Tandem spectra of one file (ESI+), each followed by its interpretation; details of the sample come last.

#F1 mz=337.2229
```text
69.0699|196 (C5H9+)
72.0807|559 (C4H10N+)
73.0839|178
86.0963|206 (C5H12N+)
95.0604|472 (C5H7N2+)
107.0603|171 (C6H7N2+)
110.0714|580 (C5H8N3+)
112.1115|196 (C7H14N+)
120.0808|881 (C8H10N+)
121.0840|574
151.1229|376 (C9H15N2+)
154.1584|830 (C10H20N+)
161.1070|268 (C10H13N2+)
163.1235|189 (C10H15N2+)
178.1339|999 (C10H16N3+)
180.1496|265 (C10H18N3+)
189.1020|254 (C11H13N2O+)
```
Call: Best ion formula, uncertain: C17H29N4O3+. Estimated probability 0.63. tR 2.4 min. Collision energy 50.

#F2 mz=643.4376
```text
70.0650|999 (C4H8N+)
72.0808|129 (C4H10N+)
86.0962|75 (C5H12N+)
169.1333|261 (C9H17N2O+)
183.1497|57 (C10H19N2O+)
197.1283|156 (C10H17N2O2+)
211.1441|44 (C11H19N2O2+)
231.1719|36
262.7230|31
328.2232|65 (C16H30N3O4+)
```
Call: Best ion formula, uncertain: C31H59N6O8+. Estimated probability 0.57. tR 2.4 min. Collision energy 50.

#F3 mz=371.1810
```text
55.0541|231 (C4H7+)
69.0697|109 (C5H9+)
70.0650|345 (C4H8N+)
71.0729|130
72.0807|999 (C4H10N+)
86.0963|723 (C5H12N+)
97.0283|286 (C5H5O2+)
98.0599|192 (C5H8NO+)
112.0392|153 (C5H6NO2+)
113.0230|206 (C5H5O3+)
122.0961|110 (C8H12N+)
127.0866|119 (C6H11N2O+)
150.0917|118 (C9H12NO+)
154.0500|122 (C7H8NO3+)
155.0818|105 (C7H11N2O2+)
164.1069|161 (C10H14NO+)
166.0865|280 (C9H12NO2+)
168.1021|233 (C9H14NO2+)
182.1171|103 (C10H16NO2+)
194.0811|110 (C10H12NO3+)
212.0913|309 (C10H14NO4+)
226.1073|137 (C11H16NO4+)
```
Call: Ion C17H27N2O7+, likely [M+H]+ of C17H26N2O7; structure open. Estimated probability 0.75. tR 2.3 min. Collision energy 50.

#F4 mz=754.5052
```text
86.0962|155 (C5H12N+)
93.9588|102
169.1336|831 (C9H17N2O+)
183.1491|210 (C10H19N2O+)
185.1653|131 (C10H21N2O+)
197.1286|365 (C10H17N2O2+)
215.1388|999 (C10H19N2O3+)
328.2246|184 (C17H26N7+)
341.9773|86
```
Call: Best ion formula, uncertain: C37H68N7O9+. Estimated probability 0.57. tR 2.4 min. Collision energy 50.

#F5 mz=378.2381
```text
55.0542|72 (C4H7+)
69.0701|71 (C5H9+)
70.0651|206 (C4H8N+)
72.0806|653 (C4H10N+)
81.0930|47
82.0651|73 (C5H8N+)
85.9597|52
86.0963|999 (C5H12N+)
110.0716|133 (C5H8N3+)
120.0811|96 (C8H10N+)
130.0647|57 (C9H8N+)
136.0754|81 (C8H10NO+)
156.0766|102 (C6H10N3O2+)
185.1644|260 (C10H21N2O+)
195.1497|103 (C11H19N2O+)
195.7832|50
```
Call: [M+H]+ of C20H31N3O4; a weak lead is Val-Ile-Phe, CCC(C)C(NC(=O)C(N)C(C)C)C(=O)NC(Cc1ccccc1)C(=O)O or something close to it. Estimated probability 0.52. tR 2.4 min. Collision energy 50.

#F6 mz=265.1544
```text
72.0806|116 (C4H10N+)
103.0541|68 (C8H7+)
120.0806|999 (C8H10N+)
```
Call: [M+H]+ of C14H20N2O3; probably Phenylalanylvaline, CC(C)C(NC(=O)C(N)Cc1ccccc1)C(=O)O or a near isomer. Estimated probability 0.79. tR 2.3 min. Collision energy 50.
Ranked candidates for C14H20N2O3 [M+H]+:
- Phenylalanylvaline, CC(C)C(NC(=O)C(N)Cc1ccccc1)C(=O)O (0.79)
- not listed (0.21)

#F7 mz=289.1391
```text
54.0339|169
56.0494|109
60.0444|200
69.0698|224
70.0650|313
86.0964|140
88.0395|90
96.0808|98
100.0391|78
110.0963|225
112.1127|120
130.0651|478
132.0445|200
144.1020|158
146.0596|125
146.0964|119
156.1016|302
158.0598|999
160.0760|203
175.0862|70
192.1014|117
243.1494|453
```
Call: Fragments with one fitting formula: 156.1016 C8H14NO2+, 144.1020 C7H14NO2+, 110.0963 C7H12N+, 100.0391 C4H6NO2+, 96.0808 C6H10N+, 88.0395 C3H6NO2+, 86.0964 C5H12N+, 70.0650 C4H8N+, 69.0698 C5H9+, 60.0444 C2H6NO+, 56.0494 C3H6N+, 54.0339 C3H4N+. The spectrum may be mixed. tR 2.3 min. Collision energy 50.

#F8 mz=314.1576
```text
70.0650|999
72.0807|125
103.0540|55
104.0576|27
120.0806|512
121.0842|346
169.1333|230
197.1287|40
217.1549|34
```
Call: [M+H]+ of C18H20N2O3; a weak lead is Phe-Phe, NC(Cc1ccccc1)C(=O)NC(Cc1ccccc1)C(=O)O or something close to it. What was isolated is the M+1 isotope of that ion. Estimated probability 0.52. The spectrum may be mixed. tR 2.4 min. Collision energy 50.

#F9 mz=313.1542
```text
93.0696|24
103.0540|72 (C8H7+)
120.0806|999 (C8H10N+)
166.0860|25
```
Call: [M+H]+ of C18H20N2O3; probably Phe-Phe, NC(Cc1ccccc1)C(=O)NC(Cc1ccccc1)C(=O)O or a near isomer. Likely class: Carboxylic acids and derivatives. Estimated probability 0.82. tR 2.4 min. Collision energy 50.
Ranked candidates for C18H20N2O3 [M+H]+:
- Phe-Phe, NC(Cc1ccccc1)C(=O)NC(Cc1ccccc1)C(=O)O (0.82)
- not listed (0.18)

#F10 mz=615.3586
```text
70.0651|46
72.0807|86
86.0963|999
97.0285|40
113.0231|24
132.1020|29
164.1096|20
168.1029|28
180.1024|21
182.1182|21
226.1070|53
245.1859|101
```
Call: Fragments with one fitting formula: 86.0963 C5H12N+, 72.0807 C4H10N+. tR 2.4 min. Collision energy 50.

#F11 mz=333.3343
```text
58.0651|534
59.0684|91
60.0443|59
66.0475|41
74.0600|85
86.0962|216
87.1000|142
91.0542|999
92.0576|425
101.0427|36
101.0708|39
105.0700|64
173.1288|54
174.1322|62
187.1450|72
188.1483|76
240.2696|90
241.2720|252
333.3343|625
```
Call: [M]+ of C23H42N; probably Benzyl-dimethyl-tetradecylammonium, CCCCCCCCCCCCCC[N+](C)(C)Cc1ccccc1 or a near isomer. What was isolated is the M+1 isotope of that ion. Estimated probability 0.72. tR 2.4 min. Collision energy 50.

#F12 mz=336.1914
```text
55.0541|39
70.0655|20
72.0807|549 (C4H10N+)
103.0546|29
120.0806|999 (C8H10N+)
189.1229|20
219.1494|132 (C13H19N2O+)
```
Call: Ion C17H26N3O4+, likely [M+H]+ of C17H25N3O4; structure open. Estimated probability 1.00. tR 2.3 min. Collision energy 50.
Ranked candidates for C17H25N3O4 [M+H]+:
- Phe-Val-Ala, CC(NC(=O)C(NC(=O)C(N)Cc1ccccc1)C(C)C)C(=O)O (0.30)
- Val-Phe-Ala, CC(NC(=O)C(Cc1ccccc1)NC(=O)C(N)C(C)C)C(=O)O (0.09)
- Val-Ala-Phe, CC(NC(=O)C(N)C(C)C)C(=O)NC(Cc1ccccc1)C(=O)O (0.04)
- not listed (0.57)

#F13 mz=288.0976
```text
55.0178|97 (C3H3O+)
60.0443|194 (C2H6NO+)
72.0808|86
85.0397|164 (C3H5N2O+)
86.0964|99
97.0398|110 (C4H5N2O+)
128.0496|219 (C9H6N+)
130.0648|85 (C9H8N+)
132.0443|730 (C8H6NO+)
145.0758|380 (C9H9N2+)
146.0599|999 (C9H8NO+)
156.0446|175 (C10H6NO+)
158.0598|107 (C10H8NO+)
173.0706|336 (C10H9N2O+)
174.0551|88 (C10H8NO2+)
185.0716|68 (C11H9N2O+)
197.0710|95 (C12H9N2O+ (loss of C2H5NO3))
212.0821|92 (C12H10N3O+ (loss of C2H4O3))
215.0817|103 (C12H11N2O2+ (loss of C2H3NO2))
224.0818|147 (C13H10N3O+ (loss of CH2O2 + H2O))
258.0868|117 (C13H12N3O3+ (loss of CH2O))
260.1024|69 (C13H14N3O3+ (loss of CO))
```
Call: Ion C14H14N3O4+, likely [M+H]+ of C14H13N3O4; structure open. Estimated probability 0.79. tR 2.4 min. Collision energy 50.

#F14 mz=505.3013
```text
70.0650|999 (C4H8N+)
86.0963|132 (C5H12N+)
91.0543|21
136.0756|208 (C8H10NO+)
183.1488|22
229.1546|312 (C11H21N2O3+)
249.1602|41 (C14H21N2O2+)
```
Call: [M+H]+ of C26H40N4O6; a weak lead is CCC(C)C(NC(=O)C1CCCN1C(=O)C(NC(=O)C(N)Cc1ccc(O)cc1)C(C)CC)C(=O)O or something close to it. Estimated probability 0.52. tR 2.4 min. Collision energy 50.

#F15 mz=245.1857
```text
69.0698|39
86.0963|999 (C5H12N+)
132.1022|23
```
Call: [M+H]+ of C12H24N2O3; a weak lead is H-Leu-Ile-OH, CCC(C)C(NC(=O)C(N)CC(C)C)C(=O)O or something close to it. Likely class: Carboxylic acids and derivatives. Estimated probability 0.52. tR 2.3 min. Collision energy 50.
Ranked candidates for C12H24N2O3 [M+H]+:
- Isoleucylisoleucine, CCC(C)C(N)C(=O)NC(C(=O)O)C(C)CC (0.06)
- Leucylleucine, CC(C)CC(N)C(=O)NC(CC(C)C)C(=O)O (0.05)
- H-Leu-Ile-OH, CCC(C)C(NC(=O)C(N)CC(C)C)C(=O)O (0.05)
- H-Ile-Leu-OH, CCC(C)C(N)C(=O)NC(CC(C)C)C(=O)O (0.04)
- not listed (0.80)

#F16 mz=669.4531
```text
72.0804|273 (C4H10N+)
86.0963|785 (C5H12N+)
87.8650|156
169.1336|410 (C9H17N2O+)
183.1488|999 (C10H19N2O+)
208.0528|147
211.1443|493 (C11H19N2O2+)
229.1537|157 (C11H21N2O3+)
272.0169|177
342.2361|177
652.5960|159
```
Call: Ion C33H61N6O8+, likely [M+H]+ of C33H60N6O8; structure open. Estimated probability 0.70. tR 2.3 min. Collision energy 50.

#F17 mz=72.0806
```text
55.0541|999 (C4H7+ (loss of NH3))
57.0572|127
72.0807|901 (C4H10N+ precursor)
```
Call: Composition C4H10N+; not identified further. May be an in-source fragment. Estimated probability 1.00. tR 2.3 min. Collision energy 50.

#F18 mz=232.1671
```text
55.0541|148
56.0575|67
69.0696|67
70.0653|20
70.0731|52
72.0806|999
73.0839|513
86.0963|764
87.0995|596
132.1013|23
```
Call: Fragments with one fitting formula: 86.0963 C5H12N+, 72.0806 C4H10N+, 69.0696 C5H9+, 55.0541 C4H7+. The spectrum may be mixed. tR 2.4 min. Collision energy 50.

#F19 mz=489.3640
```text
62.8962|96
70.0649|999 (C4H8N+)
85.1045|105
86.0964|459 (C5H12N+)
158.0599|228 (C10H8NO+)
201.1026|380 (C12H13N2O+)
256.9832|117
319.0394|103
```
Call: Ion C24H49N4O6+, likely [2M+H]+ of C12H24N2O3; structure open. Likely class: Carboxylic acids and derivatives. This ion alone may not settle the call. Estimated probability 0.82. tR 2.4 min. Collision energy 50.

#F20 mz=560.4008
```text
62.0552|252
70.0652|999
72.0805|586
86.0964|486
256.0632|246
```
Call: Fragments with one fitting formula: 86.0964 C5H12N+, 72.0805 C4H10N+, 70.0652 C4H8N+. tR 2.3 min. Collision energy 50.

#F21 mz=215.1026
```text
56.0493|57 (C3H6N+)
69.0697|23
70.0650|999 (C4H8N+)
72.0808|42 (C4H10N+)
74.0598|49 (C3H8NO+)
84.0443|26
86.0964|112 (C5H12N+)
102.0548|22
108.0685|37
109.0761|30
116.0704|26
137.0706|126 (C7H9N2O+ (loss of C2H6O3))
179.0817|21
```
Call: Ion C9H15N2O4+, likely [M+H]+ of C9H14N2O4; structure open. Likely class: Carboxylic acids and derivatives. Estimated probability 0.83. The spectrum may be mixed. tR 2.3 min. Collision energy 50.

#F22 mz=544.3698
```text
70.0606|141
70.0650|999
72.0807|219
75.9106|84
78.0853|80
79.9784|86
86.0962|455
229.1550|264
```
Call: Fragments with one fitting formula: 86.0962 C5H12N+, 72.0807 C4H10N+, 70.0650 C4H8N+. tR 2.4 min. Collision energy 50.

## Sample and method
Acquired on: Thermo Orbitrap Exploris 240
Run type: pooled QC
Sample: material: Bacterial cells
Dataset: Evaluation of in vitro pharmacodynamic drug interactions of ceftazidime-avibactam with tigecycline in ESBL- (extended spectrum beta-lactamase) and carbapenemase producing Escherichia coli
